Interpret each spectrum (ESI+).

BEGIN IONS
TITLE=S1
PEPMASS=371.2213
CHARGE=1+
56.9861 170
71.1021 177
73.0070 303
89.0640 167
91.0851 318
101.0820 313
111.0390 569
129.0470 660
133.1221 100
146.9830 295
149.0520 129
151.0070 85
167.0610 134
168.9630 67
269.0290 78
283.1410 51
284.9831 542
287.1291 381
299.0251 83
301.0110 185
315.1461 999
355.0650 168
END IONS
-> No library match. No formula scored well. Retention time: 16.0 min.

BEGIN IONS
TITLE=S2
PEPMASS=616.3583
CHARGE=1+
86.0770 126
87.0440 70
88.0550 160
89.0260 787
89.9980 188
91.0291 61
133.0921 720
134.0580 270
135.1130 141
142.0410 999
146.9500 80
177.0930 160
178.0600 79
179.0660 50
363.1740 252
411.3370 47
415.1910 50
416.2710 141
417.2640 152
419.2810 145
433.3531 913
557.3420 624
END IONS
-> Probably PC 21:1;O, C29H56NO9P, as [M+Na]+. Another ion of the same compound would help confirm this. Retention time: 16.1 min.

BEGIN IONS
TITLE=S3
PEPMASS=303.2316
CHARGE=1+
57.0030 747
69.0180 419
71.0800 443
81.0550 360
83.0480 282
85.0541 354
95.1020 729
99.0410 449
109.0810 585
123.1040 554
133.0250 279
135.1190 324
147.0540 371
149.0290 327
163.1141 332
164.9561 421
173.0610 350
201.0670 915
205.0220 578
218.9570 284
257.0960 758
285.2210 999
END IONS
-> Assigned ions: 285.2210 C20H29O+, 83.0480 C5H7O+. Ion formula C20H31O2+; adduct and structure open. Some main peaks are unassigned, so the spectrum may be mixed. Retention time: 16.1 min.

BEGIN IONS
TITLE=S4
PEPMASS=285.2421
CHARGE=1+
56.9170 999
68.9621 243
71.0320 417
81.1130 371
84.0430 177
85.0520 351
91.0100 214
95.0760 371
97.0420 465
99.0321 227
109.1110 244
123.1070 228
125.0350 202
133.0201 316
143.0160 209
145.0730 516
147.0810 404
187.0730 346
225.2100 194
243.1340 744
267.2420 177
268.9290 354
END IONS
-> Ion formula C17H33O3+; adduct and structure open. This scan alone may not settle the call. Some main peaks are unassigned, so the spectrum may be mixed. Retention time: 16.1 min.

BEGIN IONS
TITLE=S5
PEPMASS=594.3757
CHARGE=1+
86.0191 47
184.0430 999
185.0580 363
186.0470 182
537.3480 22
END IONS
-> Ion formula C29H57NO9P+; adduct and structure open. Class: Glycerophospholipids. This scan alone may not settle the call. Retention time: 16.0 min.

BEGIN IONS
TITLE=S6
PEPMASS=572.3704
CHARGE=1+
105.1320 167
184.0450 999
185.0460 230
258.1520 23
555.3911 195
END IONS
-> Ion formula C30H55NO7P+; adduct and structure open. This scan alone may not settle the call. Retention time: 16.0 min.

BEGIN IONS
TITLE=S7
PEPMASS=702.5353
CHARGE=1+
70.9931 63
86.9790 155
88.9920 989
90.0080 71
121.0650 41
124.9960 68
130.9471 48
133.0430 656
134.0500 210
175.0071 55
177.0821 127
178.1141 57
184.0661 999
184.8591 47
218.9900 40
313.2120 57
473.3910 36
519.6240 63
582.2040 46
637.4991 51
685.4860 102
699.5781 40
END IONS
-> Ion formula C35H76NO12+; adduct and structure open. This scan alone may not settle the call. Some main peaks are unassigned, so the spectrum may be mixed. Retention time: 16.0 min.

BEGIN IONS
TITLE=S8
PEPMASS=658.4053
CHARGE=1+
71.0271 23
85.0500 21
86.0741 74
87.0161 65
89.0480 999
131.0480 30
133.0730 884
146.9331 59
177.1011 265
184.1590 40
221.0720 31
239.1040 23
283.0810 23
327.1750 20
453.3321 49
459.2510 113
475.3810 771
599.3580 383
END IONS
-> Ion formula probably C32H62NNaO9P+. Another ion of the same compound would help confirm this. Retention time: 16.1 min.

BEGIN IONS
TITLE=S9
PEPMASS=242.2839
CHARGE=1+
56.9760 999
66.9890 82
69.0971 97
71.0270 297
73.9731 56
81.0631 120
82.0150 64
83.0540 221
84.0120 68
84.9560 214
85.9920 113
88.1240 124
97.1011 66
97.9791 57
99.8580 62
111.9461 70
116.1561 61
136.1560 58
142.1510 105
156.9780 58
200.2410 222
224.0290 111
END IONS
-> Ion formula probably C16H36N+. Retention time: 16.0 min.

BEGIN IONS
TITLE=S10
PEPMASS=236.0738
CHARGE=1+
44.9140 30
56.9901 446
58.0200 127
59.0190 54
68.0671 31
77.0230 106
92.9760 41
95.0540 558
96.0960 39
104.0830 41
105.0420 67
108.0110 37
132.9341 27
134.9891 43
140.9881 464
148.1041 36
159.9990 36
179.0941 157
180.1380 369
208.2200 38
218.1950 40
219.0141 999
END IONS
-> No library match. No formula scored well. Mass differences fit C2H8NO4P to 95.0540. Retention time: 16.1 min.

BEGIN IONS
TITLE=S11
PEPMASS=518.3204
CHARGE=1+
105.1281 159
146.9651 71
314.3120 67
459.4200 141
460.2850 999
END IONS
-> Ion formula probably C24H50NNaO7P+. This scan alone may not settle the call. Retention time: 16.0 min.

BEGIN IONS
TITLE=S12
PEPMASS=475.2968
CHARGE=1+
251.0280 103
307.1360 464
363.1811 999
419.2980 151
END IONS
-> Ion formula C28H44O4P+; adduct and structure open. This scan alone may not settle the call. Some main peaks are unassigned, so the spectrum may be mixed. Retention time: 16.1 min.

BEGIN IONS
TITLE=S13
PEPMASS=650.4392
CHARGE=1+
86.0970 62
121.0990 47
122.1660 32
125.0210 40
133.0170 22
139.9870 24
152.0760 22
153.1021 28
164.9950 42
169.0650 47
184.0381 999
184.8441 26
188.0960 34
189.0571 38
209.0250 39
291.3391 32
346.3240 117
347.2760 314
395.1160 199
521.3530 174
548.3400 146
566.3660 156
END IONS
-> Ion formula probably C33H65NO9P+. Another ion of the same compound would help confirm this. Retention time: 16.1 min.

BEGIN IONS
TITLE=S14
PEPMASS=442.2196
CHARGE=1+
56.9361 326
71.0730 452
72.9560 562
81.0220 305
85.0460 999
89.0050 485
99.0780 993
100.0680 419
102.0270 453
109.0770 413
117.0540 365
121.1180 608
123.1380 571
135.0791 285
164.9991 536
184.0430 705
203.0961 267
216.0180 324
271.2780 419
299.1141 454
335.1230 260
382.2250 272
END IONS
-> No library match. No formula scored well. Retention time: 16.0 min.

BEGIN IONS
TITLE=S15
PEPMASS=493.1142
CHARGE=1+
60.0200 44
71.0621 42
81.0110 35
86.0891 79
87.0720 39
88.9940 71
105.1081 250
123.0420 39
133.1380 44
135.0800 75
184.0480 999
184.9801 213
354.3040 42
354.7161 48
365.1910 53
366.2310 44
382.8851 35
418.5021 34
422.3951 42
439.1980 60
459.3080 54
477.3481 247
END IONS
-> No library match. Formula candidates: C22H20F3N4O4S+ (score 0.11, explains 42%). Retention time: 16.0 min.

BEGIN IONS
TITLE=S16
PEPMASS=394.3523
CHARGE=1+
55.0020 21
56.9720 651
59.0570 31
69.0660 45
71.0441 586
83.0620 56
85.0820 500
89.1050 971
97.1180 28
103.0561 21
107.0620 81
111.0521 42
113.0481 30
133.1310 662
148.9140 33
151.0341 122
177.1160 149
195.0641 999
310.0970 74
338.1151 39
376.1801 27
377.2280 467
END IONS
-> Ion formula C21H48NO5+; adduct and structure open. This scan alone may not settle the call. Some main peaks are unassigned, so the spectrum may be mixed. Retention time: 16.0 min.

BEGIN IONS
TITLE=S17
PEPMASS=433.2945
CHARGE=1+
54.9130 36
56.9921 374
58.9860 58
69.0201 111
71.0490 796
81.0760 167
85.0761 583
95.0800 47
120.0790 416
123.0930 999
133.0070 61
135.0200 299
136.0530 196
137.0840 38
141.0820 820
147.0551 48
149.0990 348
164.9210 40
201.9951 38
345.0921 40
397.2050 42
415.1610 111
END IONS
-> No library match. No formula scored well. Retention time: 16.0 min.

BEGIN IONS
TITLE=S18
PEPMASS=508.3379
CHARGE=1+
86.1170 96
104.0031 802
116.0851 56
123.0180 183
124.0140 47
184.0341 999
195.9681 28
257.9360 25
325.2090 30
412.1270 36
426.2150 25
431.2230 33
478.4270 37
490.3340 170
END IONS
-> Ion formula probably C25H51NO7P+. This scan alone may not settle the call. Retention time: 16.0 min.

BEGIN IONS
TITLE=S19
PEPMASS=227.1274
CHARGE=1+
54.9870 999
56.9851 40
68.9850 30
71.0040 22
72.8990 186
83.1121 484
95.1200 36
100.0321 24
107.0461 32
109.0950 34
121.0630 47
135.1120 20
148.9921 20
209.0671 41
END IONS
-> Ion formula probably C12H19O4+. This scan alone may not settle the call. Some main peaks are unassigned, so the spectrum may be mixed. Retention time: 16.0 min.

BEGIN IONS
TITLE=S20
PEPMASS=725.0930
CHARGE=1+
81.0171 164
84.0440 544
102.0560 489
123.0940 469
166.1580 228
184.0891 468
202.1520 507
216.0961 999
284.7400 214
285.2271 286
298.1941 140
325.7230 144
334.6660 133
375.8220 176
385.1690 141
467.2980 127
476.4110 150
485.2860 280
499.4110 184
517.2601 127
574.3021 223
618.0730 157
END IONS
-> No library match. No formula scored well. Retention time: 16.1 min.

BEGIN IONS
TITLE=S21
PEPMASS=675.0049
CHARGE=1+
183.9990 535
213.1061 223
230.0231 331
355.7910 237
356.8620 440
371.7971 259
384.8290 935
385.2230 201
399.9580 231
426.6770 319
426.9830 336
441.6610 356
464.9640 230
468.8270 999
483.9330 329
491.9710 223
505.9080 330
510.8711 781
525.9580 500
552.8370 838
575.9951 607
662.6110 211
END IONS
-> Reads as inorganic or metal-containing ion. Retention time: 16.1 min.

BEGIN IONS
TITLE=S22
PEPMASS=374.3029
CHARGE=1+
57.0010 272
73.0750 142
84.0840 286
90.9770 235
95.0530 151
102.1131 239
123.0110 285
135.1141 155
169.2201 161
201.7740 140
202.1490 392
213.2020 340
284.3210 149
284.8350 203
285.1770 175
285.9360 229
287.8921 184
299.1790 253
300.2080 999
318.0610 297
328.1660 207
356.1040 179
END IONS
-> Ion formula C22H41NNaO2+; adduct and structure open. Another ion of the same compound would help confirm this. Retention time: 16.1 min.

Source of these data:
Sample origin: Homo sapiens
MS platform: Orbitrap Eclipse
Study design: Lipidomics of NIST SRM 1950 reference plasma was used to test a capillary LC/nanoelectrospray method on an Orbitrap Tribrid instrument. MS/MS acquisition in the Orbitrap analyzer was compared with acquisition in the quadrupole linear ion trap (QLT), each in triplicate.
This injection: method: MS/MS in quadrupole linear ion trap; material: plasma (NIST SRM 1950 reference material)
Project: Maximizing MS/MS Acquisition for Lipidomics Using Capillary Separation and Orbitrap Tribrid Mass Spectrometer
